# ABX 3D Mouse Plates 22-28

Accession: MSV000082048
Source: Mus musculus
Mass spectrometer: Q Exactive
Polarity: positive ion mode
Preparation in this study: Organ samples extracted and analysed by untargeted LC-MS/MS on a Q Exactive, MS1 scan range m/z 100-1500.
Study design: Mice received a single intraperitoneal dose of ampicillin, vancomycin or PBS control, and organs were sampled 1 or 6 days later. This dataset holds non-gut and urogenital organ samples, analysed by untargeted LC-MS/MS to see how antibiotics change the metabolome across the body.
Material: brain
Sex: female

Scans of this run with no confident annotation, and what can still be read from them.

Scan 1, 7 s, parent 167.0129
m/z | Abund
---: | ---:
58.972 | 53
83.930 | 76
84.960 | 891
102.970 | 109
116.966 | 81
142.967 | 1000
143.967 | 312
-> Reads as inorganic or metal-containing ion.

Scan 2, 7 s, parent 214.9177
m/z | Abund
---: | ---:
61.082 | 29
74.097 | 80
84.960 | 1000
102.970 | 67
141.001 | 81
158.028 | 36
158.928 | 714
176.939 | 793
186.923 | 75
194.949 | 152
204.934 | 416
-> Reads as inorganic or metal-containing ion.

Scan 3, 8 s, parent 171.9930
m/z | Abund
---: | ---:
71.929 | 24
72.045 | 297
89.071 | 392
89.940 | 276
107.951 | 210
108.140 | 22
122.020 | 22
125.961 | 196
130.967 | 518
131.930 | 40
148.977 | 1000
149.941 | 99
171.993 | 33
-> Reads as inorganic or metal-containing ion.

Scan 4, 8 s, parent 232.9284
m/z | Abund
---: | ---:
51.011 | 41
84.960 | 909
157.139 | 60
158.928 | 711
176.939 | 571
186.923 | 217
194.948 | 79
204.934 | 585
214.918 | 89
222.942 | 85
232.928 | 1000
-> Reads as inorganic or metal-containing ion.

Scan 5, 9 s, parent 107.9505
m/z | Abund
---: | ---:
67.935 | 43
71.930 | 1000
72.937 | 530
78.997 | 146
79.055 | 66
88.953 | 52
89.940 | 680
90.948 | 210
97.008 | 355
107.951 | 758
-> Reads as inorganic or metal-containing ion.

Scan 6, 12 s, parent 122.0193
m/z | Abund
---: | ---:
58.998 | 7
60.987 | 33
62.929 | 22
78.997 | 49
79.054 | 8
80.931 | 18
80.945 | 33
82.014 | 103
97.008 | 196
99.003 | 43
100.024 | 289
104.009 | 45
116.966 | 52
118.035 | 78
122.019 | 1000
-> Reads as magnesium adduct ion (MgC3H7O2Na+).

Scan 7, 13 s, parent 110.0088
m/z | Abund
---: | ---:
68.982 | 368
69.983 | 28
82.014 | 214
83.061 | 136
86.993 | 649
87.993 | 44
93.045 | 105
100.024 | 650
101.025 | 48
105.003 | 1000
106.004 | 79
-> Reads as magnesium adduct ion (MgC3H4NO2+).

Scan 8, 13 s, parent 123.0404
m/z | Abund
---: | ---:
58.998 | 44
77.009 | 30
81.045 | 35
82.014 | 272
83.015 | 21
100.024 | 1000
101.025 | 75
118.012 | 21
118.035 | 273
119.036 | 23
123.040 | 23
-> Reads as magnesium adduct ion (MgC4H7N2O+).

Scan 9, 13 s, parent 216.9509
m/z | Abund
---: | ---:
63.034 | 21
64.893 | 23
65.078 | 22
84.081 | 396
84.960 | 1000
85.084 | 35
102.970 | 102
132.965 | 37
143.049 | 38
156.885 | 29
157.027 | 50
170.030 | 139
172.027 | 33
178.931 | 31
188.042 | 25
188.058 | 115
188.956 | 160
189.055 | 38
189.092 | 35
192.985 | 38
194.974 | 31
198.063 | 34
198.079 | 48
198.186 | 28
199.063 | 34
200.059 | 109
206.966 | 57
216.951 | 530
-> Reads as inorganic or metal-containing ion. This scan alone may not settle the call.

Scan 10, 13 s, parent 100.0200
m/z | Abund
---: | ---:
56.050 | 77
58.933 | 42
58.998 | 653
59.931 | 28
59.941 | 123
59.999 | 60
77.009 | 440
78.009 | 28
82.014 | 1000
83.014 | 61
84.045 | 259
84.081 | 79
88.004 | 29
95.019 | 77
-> No confident formula. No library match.

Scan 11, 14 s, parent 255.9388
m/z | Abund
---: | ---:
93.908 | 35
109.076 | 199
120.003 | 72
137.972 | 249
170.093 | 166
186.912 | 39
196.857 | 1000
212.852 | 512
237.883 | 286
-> Reads as inorganic or metal-containing ion.

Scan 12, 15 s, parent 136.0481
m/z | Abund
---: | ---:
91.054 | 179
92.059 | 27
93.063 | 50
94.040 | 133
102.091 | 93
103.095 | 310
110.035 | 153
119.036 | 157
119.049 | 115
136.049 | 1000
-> By mass alone: 94.040 C4H4N3+. No confident formula. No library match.

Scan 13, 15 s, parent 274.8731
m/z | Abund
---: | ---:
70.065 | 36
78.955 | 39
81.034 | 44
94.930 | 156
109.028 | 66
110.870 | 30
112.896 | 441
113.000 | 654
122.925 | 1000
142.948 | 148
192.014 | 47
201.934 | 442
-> Reads as inorganic or metal-containing ion.

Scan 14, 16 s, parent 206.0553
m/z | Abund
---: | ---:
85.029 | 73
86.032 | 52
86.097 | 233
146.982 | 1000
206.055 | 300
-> Likely Phosphocholine, C[N+](C)(C)CCOP(=O)([O-])O (C5H14NO4P, [M+Na]+). Class: Organic phosphoric acids and derivatives.
Chance of each structure for C5H14NO4P [M+Na]+: 0.90 Phosphocholine, C[N+](C)(C)CCOP(=O)([O-])O | 0.10 other
Fragment ions: 86.097 C5H12N+ | 146.982 C2H5NaO4P+ (loss of C3H9N) | 206.055 C5H14NNaO4P+ precursor

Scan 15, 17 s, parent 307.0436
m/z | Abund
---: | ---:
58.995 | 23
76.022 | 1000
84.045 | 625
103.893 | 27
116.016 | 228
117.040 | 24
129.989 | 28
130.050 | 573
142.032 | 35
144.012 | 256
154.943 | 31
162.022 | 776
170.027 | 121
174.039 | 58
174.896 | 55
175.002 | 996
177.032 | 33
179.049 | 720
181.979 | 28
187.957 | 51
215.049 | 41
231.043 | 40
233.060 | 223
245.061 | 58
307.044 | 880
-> Ion formula probably C10H12KN4O5+. This ion alone may not settle the call. Some main peaks are unassigned, so the spectrum may be mixed.

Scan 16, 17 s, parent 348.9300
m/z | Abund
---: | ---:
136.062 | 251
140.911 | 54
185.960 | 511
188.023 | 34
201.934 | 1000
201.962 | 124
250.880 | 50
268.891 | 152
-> Reads as inorganic or metal-containing ion.
